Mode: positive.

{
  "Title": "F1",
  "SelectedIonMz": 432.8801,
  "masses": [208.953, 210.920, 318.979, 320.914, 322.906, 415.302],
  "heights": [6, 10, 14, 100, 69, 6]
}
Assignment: Likely inorganic or metal-containing ion. Estimated probability 0.80. It comes off at 4.2 min.

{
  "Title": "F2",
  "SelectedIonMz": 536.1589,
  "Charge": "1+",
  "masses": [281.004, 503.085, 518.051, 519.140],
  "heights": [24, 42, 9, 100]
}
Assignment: Likely siloxane background ion. This scan alone may not settle the call. Estimated probability 0.93. It comes off at 4.1 min.

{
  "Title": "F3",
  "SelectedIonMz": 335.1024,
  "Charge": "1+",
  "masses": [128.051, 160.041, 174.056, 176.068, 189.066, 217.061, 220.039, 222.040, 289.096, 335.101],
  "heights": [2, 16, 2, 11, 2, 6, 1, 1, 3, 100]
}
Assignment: Precursor loses CH2O2 to 289.096. Candidate ion formulas, none certain: C16H16FN2O5+ 0.54; C11H19N4O6S+ 0.13. Top candidate: [M+H]+ of C16H15FN2O5. Under C16H16FN2O5+: main product ions: 222.040 C10H8NO5+, 174.056 C7H9FNO3+, 160.041 C6H7FNO3+, 128.051 C6H7FNO+. It comes off at 3.8 min.

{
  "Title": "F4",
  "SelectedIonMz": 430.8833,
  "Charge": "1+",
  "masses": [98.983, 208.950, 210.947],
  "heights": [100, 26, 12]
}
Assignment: Likely inorganic or metal-containing ion. Estimated probability 0.80. It comes off at 4.1 min.

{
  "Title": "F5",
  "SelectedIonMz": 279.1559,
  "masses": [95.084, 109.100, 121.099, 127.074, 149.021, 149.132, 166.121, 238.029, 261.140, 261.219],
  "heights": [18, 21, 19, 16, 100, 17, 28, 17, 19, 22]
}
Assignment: Fragments with one fitting formula: 149.132 C11H17+, 109.100 C8H13+. It comes off at 4.6 min.

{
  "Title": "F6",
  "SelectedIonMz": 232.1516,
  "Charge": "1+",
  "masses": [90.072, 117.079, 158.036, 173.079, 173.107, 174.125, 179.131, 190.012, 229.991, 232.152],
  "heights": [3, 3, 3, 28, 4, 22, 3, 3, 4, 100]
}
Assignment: Precursor loses C3H9N to 173.079. It comes off at 3.9 min.

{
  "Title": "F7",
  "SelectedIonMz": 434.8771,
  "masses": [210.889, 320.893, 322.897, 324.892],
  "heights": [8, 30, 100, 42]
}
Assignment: Likely inorganic or metal-containing ion. This scan alone may not settle the call. Estimated probability 0.78. It comes off at 3.6 min.

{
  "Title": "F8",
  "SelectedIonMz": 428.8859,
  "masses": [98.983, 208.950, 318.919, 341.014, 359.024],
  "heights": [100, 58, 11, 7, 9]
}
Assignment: Likely inorganic or metal-containing ion. Estimated probability 0.80. It comes off at 3.5 min.

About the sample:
Species: Homo sapiens
Mass spectrometer: LTQ Orbitrap Velos
Time: 0 h
Treatment: pandemic H1N1 influenza virus (Cal04)
Material: cultured lung cells, lipid extract
Strain: Calu-3
Method: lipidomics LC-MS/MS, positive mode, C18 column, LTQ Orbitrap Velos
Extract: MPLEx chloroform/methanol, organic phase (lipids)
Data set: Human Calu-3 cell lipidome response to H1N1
